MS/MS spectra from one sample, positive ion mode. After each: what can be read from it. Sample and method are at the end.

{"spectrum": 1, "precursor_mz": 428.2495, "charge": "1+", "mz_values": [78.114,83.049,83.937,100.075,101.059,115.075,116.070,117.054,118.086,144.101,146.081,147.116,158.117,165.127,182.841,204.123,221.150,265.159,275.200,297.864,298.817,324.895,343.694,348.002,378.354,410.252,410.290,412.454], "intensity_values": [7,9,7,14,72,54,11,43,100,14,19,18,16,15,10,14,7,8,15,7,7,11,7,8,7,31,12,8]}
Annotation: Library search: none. Formula candidates: C18H38NO10+, score 0.80. Under C18H38NO10+: fragments: 204.123 C9H18NO4+, 165.127 C11H17O+, 158.117 C8H16NO2+, 147.116 C11H15+, 117.054 C5H9O3+, 115.075 C6H11O2+, 101.059 C5H9O2+, 83.049 C5H7O+. Eluted at 5.4 min.

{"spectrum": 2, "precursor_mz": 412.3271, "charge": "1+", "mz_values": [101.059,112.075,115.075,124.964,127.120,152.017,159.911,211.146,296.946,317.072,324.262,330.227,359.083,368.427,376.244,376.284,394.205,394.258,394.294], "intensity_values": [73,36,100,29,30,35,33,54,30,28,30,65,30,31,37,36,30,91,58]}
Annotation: The ion is C20H46NO7+. This scan alone may not settle the call. Eluted at 5.8 min.

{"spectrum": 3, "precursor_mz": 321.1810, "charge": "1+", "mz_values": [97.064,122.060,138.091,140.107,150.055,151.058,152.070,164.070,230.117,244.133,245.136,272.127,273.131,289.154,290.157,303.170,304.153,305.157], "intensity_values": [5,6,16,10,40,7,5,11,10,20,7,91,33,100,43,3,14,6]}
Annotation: C17H25N2O4+; most likely C17H24N2O4 as [M+H]+. No structure assigned. (p = 0.86). Eluted at 5.9 min.
Assigned peaks: 97.064 C6H9O+ | 122.060 C7H8NO+ | 138.091 C8H12NO+ | 140.107 C8H14NO+ | 150.055 C8H8NO2+ | 152.070 C8H10NO2+ | 164.070 C9H10NO2+ | 230.117 C14H16NO2+ loss of C3H9NO2 | 244.133 C15H18NO2+ loss of C2H7NO2 | 272.127 C16H18NO3+ loss of CH7NO | 289.154 C16H21N2O3+ loss of CH4O | 304.153 C17H22NO4+ loss of NH3

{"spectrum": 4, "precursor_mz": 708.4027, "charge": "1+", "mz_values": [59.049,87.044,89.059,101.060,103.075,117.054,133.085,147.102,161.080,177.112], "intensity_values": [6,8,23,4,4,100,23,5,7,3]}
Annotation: [M+NH4]+ of C30H58O17; a weak lead is COC(=O)COCCOCCOCCOCCOCCOCCOCCOCCOCCOCCOCCOCCOCC(=O)OC or something close to it. (p = 0.52). Eluted at 5.6 min.
Assigned peaks: 59.049 C3H7O+ | 87.044 C4H7O2+ | 89.059 C4H9O2+ | 117.054 C5H9O3+ | 133.085 C6H13O3+ | 147.102 C7H15O3+ | 161.080 C7H13O4+
Ranked candidates for C30H58O17 [M+NH4]+: COC(=O)COCCOCCOCCOCCOCCOCCOCCOCCOCCOCCOCCOCCOCC(=O)OC: 41% | O=C(O)CCOCCOCCOCCOCCOCCOCCOCCOCCOCCOCCOCCOCCOCCC(=O)O: 30% | other: 29%

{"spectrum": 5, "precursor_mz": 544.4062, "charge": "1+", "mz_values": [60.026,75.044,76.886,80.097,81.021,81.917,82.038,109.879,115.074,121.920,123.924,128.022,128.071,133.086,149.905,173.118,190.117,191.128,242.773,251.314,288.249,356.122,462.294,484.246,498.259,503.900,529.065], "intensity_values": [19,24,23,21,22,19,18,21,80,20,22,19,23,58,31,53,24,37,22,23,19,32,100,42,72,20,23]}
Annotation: Tentative composition C26H58NO10+. This scan alone may not settle the call. Eluted at 5.8 min.

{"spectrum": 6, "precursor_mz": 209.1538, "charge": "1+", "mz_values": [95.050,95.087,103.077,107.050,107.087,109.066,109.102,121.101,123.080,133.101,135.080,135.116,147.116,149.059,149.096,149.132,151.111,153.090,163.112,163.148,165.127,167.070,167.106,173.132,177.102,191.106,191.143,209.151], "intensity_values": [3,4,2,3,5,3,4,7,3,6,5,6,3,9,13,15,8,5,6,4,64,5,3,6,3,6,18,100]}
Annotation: Tentative composition C13H21O2+. May be an in-source fragment. (p = 0.57). Eluted at 5.4 min.
Assigned peaks: 121.101 C9H13+ loss of C4H8O2 | 123.080 C8H11O+ loss of C5H10O | 133.101 C10H13+ loss of C3H8O2 | 135.080 C9H11O+ loss of C4H10O | 135.116 C10H15+ loss of C3H6O2 | 147.116 C11H15+ loss of C2H6O2 | 149.096 C10H13O+ loss of C3H8O | 149.132 C11H17+ loss of C2H4O2 | 151.111 C10H15O+ loss of C3H6O | 153.090 C9H13O2+ loss of C4H8 | 163.112 C11H15O+ loss of C2H6O | 163.148 C12H19+ loss of CH2O2 | 165.127 C11H17O+ loss of C2H4O | 167.106 C10H15O2+ loss of C3H6 | 173.132 C13H17+ loss of 2 H2O | 191.143 C13H19O+ loss of H2O | 209.151 C13H21O2+ precursor

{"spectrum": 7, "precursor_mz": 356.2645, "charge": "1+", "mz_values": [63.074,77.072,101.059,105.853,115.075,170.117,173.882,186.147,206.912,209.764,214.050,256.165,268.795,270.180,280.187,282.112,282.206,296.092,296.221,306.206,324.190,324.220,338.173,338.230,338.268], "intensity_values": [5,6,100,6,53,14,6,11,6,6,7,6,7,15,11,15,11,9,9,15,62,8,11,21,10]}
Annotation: Tentatively CCCCOCCOCCOCCOCCOCCOCCO (C16H34O7, [M+NH4]+). This scan alone may not settle the call. (p = 0.65). Eluted at 5.5 min.
Assigned peaks: 101.059 C5H9O2+ | 115.075 C6H11O2+ | 170.117 C9H16NO2+ | 186.147 C10H20NO2+
Ranked candidates for C16H34O7 [M+NH4]+: CCCCOCCOCCOCCOCCOCCOCCO: 65% | CC(C)COCCOCCOCCOCCOCCOCCO: 3% | other: 32%

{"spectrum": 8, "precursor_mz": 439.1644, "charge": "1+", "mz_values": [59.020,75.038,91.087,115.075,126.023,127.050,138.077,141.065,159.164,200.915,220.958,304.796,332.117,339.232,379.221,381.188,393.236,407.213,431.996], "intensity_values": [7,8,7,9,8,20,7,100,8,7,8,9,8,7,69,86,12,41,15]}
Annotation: Tentative composition C22H24ClN6O2+. This scan alone may not settle the call. Eluted at 6.1 min.

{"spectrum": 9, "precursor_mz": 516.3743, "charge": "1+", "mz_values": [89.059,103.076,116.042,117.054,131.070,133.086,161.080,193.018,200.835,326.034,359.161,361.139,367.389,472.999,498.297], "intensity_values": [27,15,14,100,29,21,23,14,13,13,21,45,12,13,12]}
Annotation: C24H54NO10+; most likely C24H50O10 as [M+NH4]+. No structure assigned. This scan alone may not settle the call. (p = 0.89). Eluted at 6.0 min.
Assigned peaks: 89.059 C4H9O2+ | 103.076 C5H11O2+ | 117.054 C5H9O3+ | 131.070 C6H11O3+ | 133.086 C6H13O3+ | 161.080 C7H13O4+

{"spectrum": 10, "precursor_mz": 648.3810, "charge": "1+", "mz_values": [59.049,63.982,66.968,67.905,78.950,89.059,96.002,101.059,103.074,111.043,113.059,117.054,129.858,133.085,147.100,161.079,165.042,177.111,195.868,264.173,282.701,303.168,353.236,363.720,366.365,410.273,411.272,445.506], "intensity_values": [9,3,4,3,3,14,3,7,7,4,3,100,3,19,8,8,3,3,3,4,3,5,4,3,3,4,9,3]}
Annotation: C28H58NO15+; most likely C28H54O15 as [M+NH4]+. No structure assigned. This scan alone may not settle the call. (p = 0.90). Eluted at 5.4 min.
Assigned peaks: 59.049 C3H7O+ | 89.059 C4H9O2+ | 101.059 C5H9O2+ | 103.074 C5H11O2+ | 117.054 C5H9O3+ | 133.085 C6H13O3+ | 147.100 C7H15O3+ | 161.079 C7H13O4+
Ranked candidates for C28H54O15 [M+NH4]+: CCOC(=O)CCOCCOCCOCCOCCOCCOCCOCCOCCOCCOCCOCC(=O)OC: 6% | COC(=O)COCCOCCOCCOCCOCCOCCOCCOCCOCCOCCOCCOCC1CO1 (in silico): 4% | other: 90%

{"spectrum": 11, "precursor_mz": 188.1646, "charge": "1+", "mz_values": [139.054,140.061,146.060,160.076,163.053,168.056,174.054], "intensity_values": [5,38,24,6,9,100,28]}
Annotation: The ion is C10H22NO2+. This scan alone may not settle the call. Eluted at 5.7 min.

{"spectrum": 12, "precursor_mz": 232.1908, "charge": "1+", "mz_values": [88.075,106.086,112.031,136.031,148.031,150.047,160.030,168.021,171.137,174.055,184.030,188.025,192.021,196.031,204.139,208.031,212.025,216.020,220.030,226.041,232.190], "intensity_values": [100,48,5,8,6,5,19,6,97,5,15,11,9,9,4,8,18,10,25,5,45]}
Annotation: C12H26NO3+; most likely C12H25NO3 as [M+H]+. No structure assigned. This scan alone may not settle the call. (p = 0.88). Eluted at 5.7 min.
Assigned peaks: 88.075 C4H10NO+ | 106.086 C4H12NO2+ | 171.137 C10H19O2+ loss of C2H7NO | 232.190 C12H26NO3+ precursor
Ranked candidates for C12H25NO3 [M+H]+: N,N-bis(2-hydroxyethyl)octanamide, CCCCCCCC(=O)N(CCO)CCO: 35% | other: 65%

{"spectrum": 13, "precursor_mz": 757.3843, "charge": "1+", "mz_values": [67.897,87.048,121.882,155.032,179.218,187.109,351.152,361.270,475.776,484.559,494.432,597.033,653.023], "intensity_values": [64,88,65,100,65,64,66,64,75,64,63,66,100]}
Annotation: The ion is C32H62NaO18+. This ion alone may not settle the call. Eluted at 5.7 min.

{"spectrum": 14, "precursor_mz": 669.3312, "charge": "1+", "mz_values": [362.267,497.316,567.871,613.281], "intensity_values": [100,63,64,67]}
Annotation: Tentative composition C28H54NaO16+. This ion alone may not settle the call. Eluted at 5.5 min.

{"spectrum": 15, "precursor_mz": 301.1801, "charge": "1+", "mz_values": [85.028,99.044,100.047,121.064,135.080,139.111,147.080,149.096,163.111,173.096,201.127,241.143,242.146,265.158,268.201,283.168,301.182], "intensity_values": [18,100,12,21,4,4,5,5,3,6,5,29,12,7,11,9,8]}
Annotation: C19H25O3+; most likely C19H24O3 as [M+H]+. No structure assigned. (p = 0.76). Eluted at 5.6 min.
Assigned peaks: 85.028 C4H5O2+ | 99.044 C5H7O2+ | 121.064 C8H9O+ | 139.111 C9H15O+ | 147.080 C10H11O+ | 149.096 C10H13O+ | 173.096 C12H13O+ | 201.127 C14H17O+ | 265.158 C19H21O+ loss of 2 H2O | 283.168 C19H23O2+ loss of H2O
Ranked candidates for C19H24O3 [M+H]+: Testolactone, CC12CCC3C(CCC4=CC(=O)C=CC43C)C1CCC(=O)O2: 8% | CC12C=CC(=O)C=C1CCC1C2C(O)CC2(C)C(=O)CCC12: 4% | other: 88%

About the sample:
Source given for the study: environmental samples
MS platform: LTQ Orbitrap Elite
Study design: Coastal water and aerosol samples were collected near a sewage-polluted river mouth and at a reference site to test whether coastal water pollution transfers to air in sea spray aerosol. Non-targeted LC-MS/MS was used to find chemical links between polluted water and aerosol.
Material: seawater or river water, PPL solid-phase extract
Dataset: IB2020 Ocean-Air transport Non-targted MS/MS pos/neg mode (Full Dataset)
